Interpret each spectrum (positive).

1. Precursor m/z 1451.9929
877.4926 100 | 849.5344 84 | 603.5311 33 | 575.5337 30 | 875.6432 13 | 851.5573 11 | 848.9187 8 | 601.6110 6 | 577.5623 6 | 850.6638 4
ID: Best ion formula, uncertain: C79H146NaO17P2+. A better scan would help confirm this. Some main peaks are unassigned, so the spectrum may be mixed. tR 25.7 min.

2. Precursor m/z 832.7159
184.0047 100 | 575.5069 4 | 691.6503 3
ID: Best ion formula, uncertain: C48H99NO7P+. A better scan would help confirm this. tR 25.8 min.

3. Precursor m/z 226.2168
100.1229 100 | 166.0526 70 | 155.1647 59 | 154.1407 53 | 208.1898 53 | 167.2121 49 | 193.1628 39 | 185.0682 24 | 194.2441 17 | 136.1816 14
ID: Best ion formula, uncertain: C14H28NO+. A better scan would help confirm this. Some main peaks are unassigned, so the spectrum may be mixed. tR 25.8 min.

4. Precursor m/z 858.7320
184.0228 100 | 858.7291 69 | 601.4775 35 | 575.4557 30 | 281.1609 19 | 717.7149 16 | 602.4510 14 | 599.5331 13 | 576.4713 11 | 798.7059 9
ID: Best ion formula, uncertain: C50H101NO7P+. A better scan would help confirm this. tR 25.8 min.

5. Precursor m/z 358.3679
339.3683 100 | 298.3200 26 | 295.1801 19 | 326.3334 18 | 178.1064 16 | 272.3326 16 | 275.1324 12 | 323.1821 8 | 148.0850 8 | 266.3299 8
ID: Best ion formula, uncertain: C22H48NO2+. tR 25.8 min.

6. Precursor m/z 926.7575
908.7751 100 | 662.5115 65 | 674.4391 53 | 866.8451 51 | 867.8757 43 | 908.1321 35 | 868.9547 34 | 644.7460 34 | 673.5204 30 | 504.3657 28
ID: Best ion formula, uncertain: C54H105NO8P+. Another ion of the same compound would help confirm this. tR 25.8 min.

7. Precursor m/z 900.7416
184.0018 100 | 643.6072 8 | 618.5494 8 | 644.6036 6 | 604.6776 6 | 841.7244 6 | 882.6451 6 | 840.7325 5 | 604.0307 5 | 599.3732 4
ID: Best ion formula, uncertain: C52H103NO8P+. A better scan would help confirm this. tR 25.9 min.

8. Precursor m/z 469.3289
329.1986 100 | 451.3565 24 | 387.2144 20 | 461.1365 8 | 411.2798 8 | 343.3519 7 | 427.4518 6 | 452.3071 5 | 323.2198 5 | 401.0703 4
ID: Fragments: 329.1986 C18H25N4O2+, 323.2198 C15H27N6O2+. Best ion formula, uncertain: C26H41N6O2+. Estimated probability 0.73. tR 25.9 min.

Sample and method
Source: Homo sapiens
Mass spectrometer: LTQ Orbitrap Velos
Study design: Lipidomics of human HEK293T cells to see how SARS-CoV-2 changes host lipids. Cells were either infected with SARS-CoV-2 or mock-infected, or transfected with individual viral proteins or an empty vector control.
This injection: strain: HEK293T; material: cells; time: 48 h; treatment: viral protein E plasmid
Title: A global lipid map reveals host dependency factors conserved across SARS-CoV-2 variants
